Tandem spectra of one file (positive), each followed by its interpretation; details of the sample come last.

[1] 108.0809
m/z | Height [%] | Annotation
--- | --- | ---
108.081 | 100 | C7H10N+ (precursor)
80.050 | 10 | C5H6N+ (loss of C2H4)
73.038 | 3 | 
Interpretation: C7H10N+; most likely C7H9N as [M+H]+. No structure assigned. This scan alone may not settle the call. Elutes at 390 s.
Possible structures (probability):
- 1-ethylpyridin-1-ium, CC[n+]1ccccc1 as [M]+: 0.17
- 3-ethylpyridine, CCc1cccnc1 as [M+H]+: 0.09
- something else: 0.74

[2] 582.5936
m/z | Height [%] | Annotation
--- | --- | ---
282.279 | 100 | C18H36NO+
281.295 | 35 | C18H37N2+
299.306 | 22 | C18H39N2O+
537.539 | 18 | 
283.282 | 17 | 
466.509 | 5 | C30H64N3+
544.755 | 5 | 
405.362 | 5 | 
502.463 | 5 | 
165.015 | 5 | 
351.764 | 5 | 
57.972 | 4 | 
69.013 | 4 | 
60.062 | 4 | 
Interpretation: [M+NH4]+ of C36H72N2O2; a weak lead is N-[2-(hexadecanoylamino)ethyl]octadecanamide, CCCCCCCCCCCCCCCCCC(=O)NCCNC(=O)CCCCCCCCCCCCCCC or something close to it. Elutes at 396 s.
Possible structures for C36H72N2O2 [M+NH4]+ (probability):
- N-[2-(hexadecanoylamino)ethyl]octadecanamide, CCCCCCCCCCCCCCCCCC(=O)NCCNC(=O)CCCCCCCCCCCCCCC: 0.62
- something else: 0.38

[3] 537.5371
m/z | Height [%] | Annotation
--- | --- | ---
282.279 | 100 | C18H36NO+
281.296 | 41 | C18H37N2+
299.306 | 26 | C18H39N2O+
283.283 | 19 | 
518.560 | 4 | 
256.263 | 4 | 
398.083 | 4 | 
331.000 | 3 | 
71.954 | 3 | 
74.097 | 3 | 
101.116 | 3 | 
61.914 | 3 | 
Interpretation: [M+H]+ of C34H68N2O2; a weak lead is N-[2-(hexadecanoylamino)ethyl]hexadecanamide, CCCCCCCCCCCCCCCC(=O)NCCNC(=O)CCCCCCCCCCCCCCC or something close to it. Likely class: Fatty Acyls. Elutes at 399 s.
Possible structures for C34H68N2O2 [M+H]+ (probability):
- N-[2-(hexadecanoylamino)ethyl]hexadecanamide, CCCCCCCCCCCCCCCC(=O)NCCNC(=O)CCCCCCCCCCCCCCC: 0.67
- something else: 0.33

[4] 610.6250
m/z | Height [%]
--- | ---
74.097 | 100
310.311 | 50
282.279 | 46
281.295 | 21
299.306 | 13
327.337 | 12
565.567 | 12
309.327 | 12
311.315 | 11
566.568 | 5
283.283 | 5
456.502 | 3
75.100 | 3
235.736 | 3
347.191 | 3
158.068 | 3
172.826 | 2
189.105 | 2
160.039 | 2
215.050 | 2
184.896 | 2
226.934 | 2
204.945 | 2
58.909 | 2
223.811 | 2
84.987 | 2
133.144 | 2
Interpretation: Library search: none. Tentative formulas, best first: C38H80N3O2+ (score 0.57, explains 68%). Top candidate: [M+H]+ of C38H79N3O2. Under C38H80N3O2+: main product ions: 565.567 C36H73N2O2+, 327.337 C20H43N2O+, 310.311 C20H40NO+, 309.327 C20H41N2+, 299.306 C18H39N2O+, 282.279 C18H36NO+, 281.295 C18H37N2+, 74.097 C4H12N+. Neutral losses: C2H7N to 565.567. Elutes at 400 s.

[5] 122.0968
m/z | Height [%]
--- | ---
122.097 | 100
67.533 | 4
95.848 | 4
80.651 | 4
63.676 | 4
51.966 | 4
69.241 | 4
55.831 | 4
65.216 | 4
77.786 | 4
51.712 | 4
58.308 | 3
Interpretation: Composition C8H12N+; not identified further. This scan alone may not settle the call. Elutes at 403 s.

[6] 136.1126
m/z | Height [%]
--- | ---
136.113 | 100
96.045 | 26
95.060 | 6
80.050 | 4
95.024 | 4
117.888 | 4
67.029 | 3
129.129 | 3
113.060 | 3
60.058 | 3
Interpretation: Composition C9H14N+; not identified further. This scan alone may not settle the call. Elutes at 404 s.

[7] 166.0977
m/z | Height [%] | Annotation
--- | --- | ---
125.083 | 100 | 
124.087 | 94 | C6H10N3+ (loss of C2H2O)
125.071 | 51 | C6H9N2O+ (loss of C2H3N)
166.098 | 46 | C8H12N3O+ (precursor)
125.108 | 10 | 
120.081 | 8 | 
126.067 | 7 | C5H8N3O+ (loss of C3H4)
106.117 | 6 | 
133.825 | 6 | 
134.016 | 6 | 
63.085 | 6 | 
67.054 | 5 | C5H7+ (loss of C3H5N3O)
Interpretation: Composition C8H12N3O+; not identified further. Elutes at 405 s.

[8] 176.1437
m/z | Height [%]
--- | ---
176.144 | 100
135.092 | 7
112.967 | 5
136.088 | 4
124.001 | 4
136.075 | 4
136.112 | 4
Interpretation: Ion formula probably C12H18N+. This scan alone may not settle the call. Elutes at 406 s.

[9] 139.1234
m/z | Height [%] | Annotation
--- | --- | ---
139.124 | 100 | C8H15N2+ (precursor)
98.071 | 28 | 
57.045 | 24 | C2H5N2+ (loss of C6H10)
99.092 | 9 | C5H11N2+ (loss of C3H4)
98.096 | 6 | C6H12N+ (loss of C2H3N)
114.013 | 4 | 
67.887 | 3 | 
97.076 | 3 | C5H9N2+ (loss of C3H6)
Interpretation: C8H15N2+; most likely C8H14N2 as [M+H]+. No structure assigned. This scan alone may not settle the call. Elutes at 408 s.

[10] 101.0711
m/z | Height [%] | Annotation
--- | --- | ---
60.045 | 100 | C2H6NO+ (loss of C2H3N)
59.061 | 56 | C2H7N2+ (loss of C2H2O)
74.097 | 9 | 
61.040 | 9 | 
60.081 | 8 | 
101.071 | 3 | C4H9N2O+ (precursor)
58.066 | 2 | 
61.048 | 2 | 
72.081 | 1 | 
Interpretation: Ion formula probably C4H9N2O+. Elutes at 408 s.

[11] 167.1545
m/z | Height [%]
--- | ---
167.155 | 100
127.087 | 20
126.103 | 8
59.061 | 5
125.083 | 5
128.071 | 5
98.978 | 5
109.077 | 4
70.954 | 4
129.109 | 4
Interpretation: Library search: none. No confident formula. Small ions: 109.077 C6H9N2+, 59.061 C2H7N2+. Elutes at 409 s.

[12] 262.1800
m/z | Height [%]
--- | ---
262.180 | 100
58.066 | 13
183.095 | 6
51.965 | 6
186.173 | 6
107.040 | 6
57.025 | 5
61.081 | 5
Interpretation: Ion formula probably C16H24NO2+. Elutes at 409 s.

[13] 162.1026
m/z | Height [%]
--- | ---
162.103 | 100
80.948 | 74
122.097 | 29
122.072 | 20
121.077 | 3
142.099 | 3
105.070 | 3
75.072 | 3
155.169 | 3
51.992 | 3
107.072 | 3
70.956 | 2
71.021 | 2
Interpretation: Composition C9H12N3+; not identified further. This scan alone may not settle the call. Elutes at 412 s.

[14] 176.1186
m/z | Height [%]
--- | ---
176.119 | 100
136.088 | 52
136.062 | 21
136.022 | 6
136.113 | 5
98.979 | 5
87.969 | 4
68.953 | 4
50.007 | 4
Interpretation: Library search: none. No confident formula. Elutes at 413 s.

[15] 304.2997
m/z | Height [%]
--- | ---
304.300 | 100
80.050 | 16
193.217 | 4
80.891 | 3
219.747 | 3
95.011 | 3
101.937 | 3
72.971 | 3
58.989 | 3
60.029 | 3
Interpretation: Composition C21H38N+; not identified further. Elutes at 415 s.

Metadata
Organism or sample type: Staphylococcus aureus
MS platform: Q Exactive
Preparation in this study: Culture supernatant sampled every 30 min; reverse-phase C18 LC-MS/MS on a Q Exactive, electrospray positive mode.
Time: 90 min
Strain: USA300
Method: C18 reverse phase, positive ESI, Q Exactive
Material: culture supernatant
Medium: cation-adjusted Mueller-Hinton broth
Data set: U01 Staphylococcus Aureus USA300 Orbitrap Tandem MS
Keywords: RPMI, CA-MHB, Exometabolomics
MassIVE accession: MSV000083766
